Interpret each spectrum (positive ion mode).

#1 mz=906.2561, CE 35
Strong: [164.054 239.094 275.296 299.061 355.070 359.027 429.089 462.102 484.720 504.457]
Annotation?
Likely siloxane background ion. This scan alone may not settle the call. (p = 0.93) The spectrum may be mixed. Eluted at 1.6 min.

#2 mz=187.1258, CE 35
Strong: [55.054 [C4H7+] 83.085 [C6H11+] 88.021 [C3H6NS+] 118.967 119.975]
What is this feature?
[M+H]+ of C9H18N2S; a weak lead is 3-cyclohexyl-1,1-dimethylthiourea, CN(C)C(=S)NC1CCCCC1 or something close to it. (p = 0.52). Eluted at 1.6 min.
Chance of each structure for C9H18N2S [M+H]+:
3-cyclohexyl-1,1-dimethylthiourea, CN(C)C(=S)NC1CCCCC1: 42%
not listed: 58%

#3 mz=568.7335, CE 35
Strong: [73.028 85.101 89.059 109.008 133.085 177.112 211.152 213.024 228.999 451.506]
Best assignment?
No confident match or formula. The spectrum may be mixed. Eluted at 1.6 min.

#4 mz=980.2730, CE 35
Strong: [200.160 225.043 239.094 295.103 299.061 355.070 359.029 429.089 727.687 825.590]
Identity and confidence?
Likely siloxane background ion. (p = 0.95). Eluted at 1.6 min.

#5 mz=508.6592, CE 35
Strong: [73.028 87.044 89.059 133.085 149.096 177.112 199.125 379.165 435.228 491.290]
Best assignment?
No confident match or formula. The spectrum may be mixed. Eluted at 1.6 min.

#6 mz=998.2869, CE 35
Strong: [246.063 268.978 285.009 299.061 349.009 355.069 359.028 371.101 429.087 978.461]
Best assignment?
Likely siloxane background ion. (p = 0.95). Eluted at 1.6 min.

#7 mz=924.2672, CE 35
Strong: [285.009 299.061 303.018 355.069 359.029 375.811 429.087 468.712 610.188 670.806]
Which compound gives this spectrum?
Likely siloxane background ion. This scan alone may not settle the call. (p = 0.93). Eluted at 1.6 min.

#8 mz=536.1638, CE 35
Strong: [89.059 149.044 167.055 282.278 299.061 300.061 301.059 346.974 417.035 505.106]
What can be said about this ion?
No annotation. Eluted at 1.6 min.

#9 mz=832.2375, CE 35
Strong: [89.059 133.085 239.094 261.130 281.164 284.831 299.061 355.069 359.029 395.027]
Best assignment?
Likely siloxane background ion. This scan alone may not settle the call. (p = 0.93). Eluted at 1.7 min.

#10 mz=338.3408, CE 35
Strong: [69.070 [C5H9+] 71.085 [C5H11+] 83.085 [C6H11+] 93.069 [C7H9+] 95.085 [C7H11+] 97.101 [C7H13+] 109.101 [C8H13+] 303.304 [C22H39+] 321.314 [C22H41O+] 338.341 [C22H44NO+ precursor]]
Identity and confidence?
Likely formula C22H43NO ([M+H]+, ion C22H44NO+). Likely class: Fatty Acyls. (p = 0.94). Eluted at 1.7 min.

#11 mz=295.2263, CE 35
Strong: [67.054 [C5H7+] 69.070 [C5H9+] 79.054 [C6H7+] 81.033 [C5H5O+] 81.070 [C6H9+] 93.069 [C7H9+] 95.049 [C6H7O+] 105.069 [C8H9+] 151.111 [C10H15O+] 277.215 [C18H29O2+]]
What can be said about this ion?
A weak lead: FA 18:3;O, C18H30O3, [M+H]+. (p = 0.54). Eluted at 1.7 min.

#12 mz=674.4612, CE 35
Strong: [107.049 [C7H7O+] 163.111 [C11H15O+] 267.122 [C14H19O5+] 323.184 [C18H27O5+] 415.175 433.185 [C23H29O8+] 471.237 489.247 [C27H37O8+] 527.299 545.309 [C31H45O8+]]
Identity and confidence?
Tentatively CC(C)(C)c1cc(CCC(=O)OCC(CO)(CO)COC(=O)CCc2cc(C(C)(C)C)c(O)c(C(C)(C)C)c2)cc(C(C)(C)C)c1O (C39H60O8, [M+NH4]+). Likely class: Benzene and substituted derivatives. (p = 0.58). Eluted at 1.7 min.
Chance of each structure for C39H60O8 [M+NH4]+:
CC(C)(C)c1cc(CCC(=O)OCC(CO)(CO)COC(=O)CCc2cc(C(C)(C)C)c(O)c(C(C)(C)C)c2)cc(C(C)(C)C)c1O: 58%
not listed: 42%

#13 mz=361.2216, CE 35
Strong: [69.070 [C5H9+] 71.085 [C5H11+] 85.101 [C6H13+] 89.059 [C4H9O2+] 129.018 [C5H5O4+] 185.080 [C9H13O4+]]
Weak: [71.028 151.096 [C6H15O4+] 165.083 339.103]
Annotation?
Tentatively Tributyl citrate, CCCCOC(=O)CC(O)(CC(=O)OCCCC)C(=O)OCCCC (C18H32O7, [M+H]+). (p = 0.64) The spectrum may be mixed. Eluted at 1.7 min.
Chance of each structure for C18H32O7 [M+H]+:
Tributyl citrate, CCCCOC(=O)CC(O)(CC(=O)OCCCC)C(=O)OCCCC: 64%
CCCCCCCCOC(=O)CC(O)(CC(=O)OCCCC)C(=O)O: 14%
2-(2-dodecoxy-2-oxoethyl)-2-hydroxybutanedioic acid, CCCCCCCCCCCCOC(=O)CC(O)(CC(=O)O)C(=O)O: 9%
tris(2-methylpropyl) 2-hydroxypropane-1,2,3-tricarboxylate, CC(C)COC(=O)CC(O)(CC(=O)OCC(C)C)C(=O)OCC(C)C: 3%
not listed: 10%

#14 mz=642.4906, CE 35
Strong: [81.069 [C6H9+] 85.101 [C6H13+] 87.044 [C4H7O2+] 89.059 95.085 [C7H11+] 97.101 [C7H13+] 133.085 177.111 279.231 [C18H31O2+] 625.513]
What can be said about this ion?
Best ion formula, uncertain: C36H68NO8+. This scan alone may not settle the call. (p = 0.79). Eluted at 1.7 min.

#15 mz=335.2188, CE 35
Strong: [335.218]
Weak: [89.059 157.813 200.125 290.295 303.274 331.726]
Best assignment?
The ion is C18H32NaO4+. This ion alone may not settle the call. Eluted at 1.8 min.

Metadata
Sample origin: Homo sapiens
MS platform: Obitrap ID-X Tribrid
This injection: clinical group: deceased body donor; decomposition stage: Fresh; material: tibial bone; time: 2-10 days (fresh, pre-placement); method: HILIC, positive ESI, metabolomics
Project: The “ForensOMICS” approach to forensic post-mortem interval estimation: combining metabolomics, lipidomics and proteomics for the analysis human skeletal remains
